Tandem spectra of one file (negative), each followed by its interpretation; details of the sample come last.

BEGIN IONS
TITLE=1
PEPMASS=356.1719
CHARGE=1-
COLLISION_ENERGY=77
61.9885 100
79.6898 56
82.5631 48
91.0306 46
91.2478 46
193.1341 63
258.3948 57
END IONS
Best ion formula, uncertain: C17H26NO7-. This scan alone may not settle the call. Much of the strong signal is not assigned to this ion. Eluted at 3.2 min.

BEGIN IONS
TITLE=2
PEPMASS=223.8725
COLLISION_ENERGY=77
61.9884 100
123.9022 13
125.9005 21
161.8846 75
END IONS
Reads as inorganic or metal-containing ion. Eluted at 3.1 min.

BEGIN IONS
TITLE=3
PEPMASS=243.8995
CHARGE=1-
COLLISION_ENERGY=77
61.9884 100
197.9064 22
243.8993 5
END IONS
Reads as inorganic or metal-containing ion. This scan alone may not settle the call. Eluted at 3.2 min.

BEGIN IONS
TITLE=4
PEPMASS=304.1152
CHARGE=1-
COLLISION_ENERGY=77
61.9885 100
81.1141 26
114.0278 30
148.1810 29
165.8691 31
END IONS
Best ion formula, uncertain: C11H18N3O7-. Much of the strong signal is not assigned to this ion. Eluted at 3.3 min.

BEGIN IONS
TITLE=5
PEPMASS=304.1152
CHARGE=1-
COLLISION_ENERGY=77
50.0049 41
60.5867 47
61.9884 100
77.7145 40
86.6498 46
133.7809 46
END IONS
Best ion formula, uncertain: C11H18N3O7-. Much of the strong signal is not assigned to this ion. Eluted at 3.2 min.

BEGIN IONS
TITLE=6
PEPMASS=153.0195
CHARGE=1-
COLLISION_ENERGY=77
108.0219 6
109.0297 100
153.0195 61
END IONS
Tentatively 2,5-dihydroxybenzoic acid, O=C(O)c1cc(O)ccc1O or a related isomer (C7H6O4, [M-H]-). Eluted at 3.2 min.
Annotated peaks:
153.0195: C7H5O4- (precursor)
109.0297: C6H5O2-
Chance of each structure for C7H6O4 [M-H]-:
2,5-dihydroxybenzoic acid, O=C(O)c1cc(O)ccc1O (41%)
2,4-Dihydroxybenzoic acid, O=C(O)c1ccc(O)cc1O (9%)
something else (50%)

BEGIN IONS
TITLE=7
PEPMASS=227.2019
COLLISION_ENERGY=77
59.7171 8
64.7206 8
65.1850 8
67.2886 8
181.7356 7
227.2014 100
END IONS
Composition C14H27O2-; not identified further. This scan alone may not settle the call. Eluted at 3.1 min.

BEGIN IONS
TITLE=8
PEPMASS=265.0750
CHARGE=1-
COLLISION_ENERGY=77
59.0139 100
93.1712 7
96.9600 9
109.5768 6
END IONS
Ion C10H17O6S-, likely [M-H]- of C10H18O6S; structure open. This scan alone may not settle the call. Eluted at 3.2 min.
Annotated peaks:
96.9600: HO4S-
59.0139: C2H3O2-

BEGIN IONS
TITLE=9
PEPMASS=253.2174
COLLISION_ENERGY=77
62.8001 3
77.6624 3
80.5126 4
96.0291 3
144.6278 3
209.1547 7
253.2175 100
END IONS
Composition C16H29O2-; not identified further. This scan alone may not settle the call. Eluted at 3.3 min.

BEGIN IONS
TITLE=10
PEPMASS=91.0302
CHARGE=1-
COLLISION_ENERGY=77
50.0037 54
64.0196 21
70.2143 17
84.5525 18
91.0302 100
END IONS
Ion C5H3N2-, likely [M-H]- of C5H4N2; structure open. Eluted at 3.3 min.
Annotated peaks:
91.0302: C5H3N2- (precursor)
64.0196: C4H2N-
50.0037: C3N-
Chance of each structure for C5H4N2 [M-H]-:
Pyrrole-2-carbonitrile, N#Cc1ccc[nH]1 (21%)
1H-pyrrole-3-carbonitrile, N#Cc1cc[nH]c1 (7%)
pent-2-enedinitrile, N#CC=CCC#N (3%)
something else (69%)

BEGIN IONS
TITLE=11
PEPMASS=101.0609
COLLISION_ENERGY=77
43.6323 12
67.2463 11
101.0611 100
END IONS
Composition C5H9O2-; not identified further. This scan alone may not settle the call. Eluted at 3.2 min.

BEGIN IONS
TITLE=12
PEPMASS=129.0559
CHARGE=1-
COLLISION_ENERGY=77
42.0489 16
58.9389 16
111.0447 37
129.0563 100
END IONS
Ion C6H9O3-, likely [M-H]- of C6H10O3; structure open. Eluted at 3.3 min.
Annotated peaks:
129.0563: C6H9O3- (precursor)
111.0447: C6H7O2-

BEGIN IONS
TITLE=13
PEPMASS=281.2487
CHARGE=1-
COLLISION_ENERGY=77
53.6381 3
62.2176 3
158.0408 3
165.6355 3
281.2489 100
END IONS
Composition C18H33O2-; not identified further. This scan alone may not settle the call. Eluted at 3.2 min.

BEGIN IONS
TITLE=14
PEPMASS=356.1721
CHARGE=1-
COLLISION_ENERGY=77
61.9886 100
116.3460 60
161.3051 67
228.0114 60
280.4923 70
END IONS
Best ion formula, uncertain: C17H26NO7-. This scan alone may not settle the call. Much of the strong signal is not assigned to this ion. Eluted at 3.2 min.

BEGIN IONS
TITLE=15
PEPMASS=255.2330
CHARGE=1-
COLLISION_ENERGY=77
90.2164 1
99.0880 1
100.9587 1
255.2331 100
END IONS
Composition C16H31O2-; not identified further. This scan alone may not settle the call. Eluted at 3.1 min.

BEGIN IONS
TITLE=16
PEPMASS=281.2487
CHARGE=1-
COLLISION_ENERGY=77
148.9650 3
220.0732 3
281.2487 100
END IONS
Composition C18H33O2-; not identified further. This scan alone may not settle the call. Eluted at 3.2 min.

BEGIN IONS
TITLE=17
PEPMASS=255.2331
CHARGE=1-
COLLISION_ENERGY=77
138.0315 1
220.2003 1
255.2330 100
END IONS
Composition C16H31O2-; not identified further. This scan alone may not settle the call. Eluted at 3.3 min.

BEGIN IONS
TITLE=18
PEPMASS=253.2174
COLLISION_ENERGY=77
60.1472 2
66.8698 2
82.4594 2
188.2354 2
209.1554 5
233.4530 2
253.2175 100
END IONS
Composition C16H29O2-; not identified further. This scan alone may not settle the call. Eluted at 3.1 min.

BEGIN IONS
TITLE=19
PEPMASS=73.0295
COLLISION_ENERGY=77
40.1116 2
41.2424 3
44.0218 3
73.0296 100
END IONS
Best ion formula, uncertain: C3H5O2-. This scan alone may not settle the call. Eluted at 3.2 min.

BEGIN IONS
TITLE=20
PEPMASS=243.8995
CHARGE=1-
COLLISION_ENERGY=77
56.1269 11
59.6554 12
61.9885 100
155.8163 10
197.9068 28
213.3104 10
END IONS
Reads as inorganic or metal-containing ion. This scan alone may not settle the call. Eluted at 3.3 min.

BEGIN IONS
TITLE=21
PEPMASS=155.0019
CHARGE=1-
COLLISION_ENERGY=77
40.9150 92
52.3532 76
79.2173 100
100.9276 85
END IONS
Best ion formula, uncertain: C3H7O5S-. This scan alone may not settle the call. Much of the strong signal is not assigned to this ion. Eluted at 3.2 min.

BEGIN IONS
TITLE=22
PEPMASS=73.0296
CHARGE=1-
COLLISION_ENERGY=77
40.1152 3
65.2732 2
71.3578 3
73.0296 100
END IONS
Best ion formula, uncertain: C3H5O2-. This scan alone may not settle the call. Eluted at 3.3 min.

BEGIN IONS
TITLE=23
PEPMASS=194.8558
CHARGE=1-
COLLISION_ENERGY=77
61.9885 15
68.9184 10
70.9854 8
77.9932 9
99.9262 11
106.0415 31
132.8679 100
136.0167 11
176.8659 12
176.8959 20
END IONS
Reads as inorganic or metal-containing ion. Eluted at 3.2 min.

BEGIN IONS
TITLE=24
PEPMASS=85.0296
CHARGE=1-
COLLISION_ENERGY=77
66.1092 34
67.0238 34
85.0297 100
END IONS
Best ion formula, uncertain: C4H5O2-. This scan alone may not settle the call. Eluted at 3.3 min.

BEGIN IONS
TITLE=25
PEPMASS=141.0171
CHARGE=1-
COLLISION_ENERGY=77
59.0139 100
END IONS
Best ion formula, uncertain: C4H6NaO4-. This ion alone may not settle the call. Eluted at 3.2 min.
Annotated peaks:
59.0139: C2H3O2-

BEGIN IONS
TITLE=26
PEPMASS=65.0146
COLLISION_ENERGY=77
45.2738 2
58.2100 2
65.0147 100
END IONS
Best ion formula, uncertain: C3HN2-. This scan alone may not settle the call. Eluted at 3.2 min.

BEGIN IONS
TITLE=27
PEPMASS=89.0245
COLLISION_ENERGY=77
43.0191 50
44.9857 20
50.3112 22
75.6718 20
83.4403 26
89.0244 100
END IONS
Composition C3H5O3-; not identified further. This scan alone may not settle the call. Eluted at 3.2 min.

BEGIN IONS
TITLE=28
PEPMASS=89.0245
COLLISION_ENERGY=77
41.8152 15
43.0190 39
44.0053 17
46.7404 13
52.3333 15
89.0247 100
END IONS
Composition C3H5O3-; not identified further. This scan alone may not settle the call. Eluted at 3.2 min.

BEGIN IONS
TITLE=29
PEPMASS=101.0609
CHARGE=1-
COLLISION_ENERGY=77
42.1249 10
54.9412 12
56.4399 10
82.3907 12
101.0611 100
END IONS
Best ion formula, uncertain: C5H9O2-. This scan alone may not settle the call. Eluted at 3.2 min.

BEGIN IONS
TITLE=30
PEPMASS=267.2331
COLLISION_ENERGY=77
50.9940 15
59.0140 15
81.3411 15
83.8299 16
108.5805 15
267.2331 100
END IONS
Composition C17H31O2-; not identified further. This scan alone may not settle the call. Eluted at 3.2 min.

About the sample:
Organism: Escherichia coli
MS platform: Thermo Orbitrap Exploris 240
Sample metadata: material: bacterial cell pellet; dose: 4x MIC; strain: clinical isolate; time: 0 h
Title: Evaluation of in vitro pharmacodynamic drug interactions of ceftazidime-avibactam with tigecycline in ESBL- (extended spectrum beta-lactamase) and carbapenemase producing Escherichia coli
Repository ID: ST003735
